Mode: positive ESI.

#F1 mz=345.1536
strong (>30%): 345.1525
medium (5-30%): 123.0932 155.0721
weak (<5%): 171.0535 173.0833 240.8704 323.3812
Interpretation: Tentative composition C14H26NaO8+. This scan alone may not settle the call. Observed at 2.7 min.

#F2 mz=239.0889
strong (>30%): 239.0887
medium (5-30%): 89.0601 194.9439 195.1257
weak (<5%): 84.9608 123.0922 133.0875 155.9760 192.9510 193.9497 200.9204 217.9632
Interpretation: The ion is C10H16NaO5+. Another ion of the same compound would help confirm this. Observed at 2.7 min.

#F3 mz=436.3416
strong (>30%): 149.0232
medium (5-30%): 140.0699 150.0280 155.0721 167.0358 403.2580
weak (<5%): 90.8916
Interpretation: Fragments: 167.0358 C8H7O4+, 155.0721 C8H11O3+, 149.0232 C8H5O3+, 140.0699 C7H10NO2+. Tentative composition C26H46NO4+. Class: Benzene and substituted derivatives. Observed at 2.7 min.

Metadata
Organism: Homo sapiens
Acquired on: Q Exactive
Study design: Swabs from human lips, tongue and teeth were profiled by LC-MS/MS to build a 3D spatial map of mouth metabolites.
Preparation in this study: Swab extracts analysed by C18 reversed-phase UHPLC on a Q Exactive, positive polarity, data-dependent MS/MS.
Material: mouth swab
Method: C18 RP-UHPLC, Q Exactive, positive mode
Title: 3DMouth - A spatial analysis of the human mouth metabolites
